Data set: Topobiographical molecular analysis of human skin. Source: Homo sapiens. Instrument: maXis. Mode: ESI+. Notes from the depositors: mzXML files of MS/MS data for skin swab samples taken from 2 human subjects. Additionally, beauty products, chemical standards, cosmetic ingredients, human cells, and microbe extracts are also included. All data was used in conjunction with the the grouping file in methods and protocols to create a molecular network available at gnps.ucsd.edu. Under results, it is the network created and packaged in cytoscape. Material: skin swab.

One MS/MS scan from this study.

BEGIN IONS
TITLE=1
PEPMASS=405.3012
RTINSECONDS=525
119.048 51 C8H7O+
121.029 124 C7H5O2+
149.023 999 C8H5O3+
150.026 109
167.032 54 C8H7O4+
203.178 47 C15H23+
242.180 47
251.046 66
251.122 47
265.150 77
289.157 60
289.184 49
365.130 114
366.202 49
END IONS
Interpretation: Best ion formula, uncertain: C25H41O4+. This scan alone may not settle the call.
Chance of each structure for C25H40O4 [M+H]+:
  2-heptadecoxycarbonylbenzoic acid, CCCCCCCCCCCCCCCCCOC(=O)c1ccccc1C(=O)O, p=0.06
  1-O-decyl 2-O-heptan-2-yl benzene-1,2-dicarboxylate, CCCCCCCCCCOC(=O)c1ccccc1C(=O)OC(C)CCCCC, p=0.04
  1-O-heptyl 2-O-(8-methylnonyl) benzene-1,2-dicarboxylate, CCCCCCCOC(=O)c1ccccc1C(=O)OCCCCCCCC(C)C, p=0.04
  not listed, p=0.86
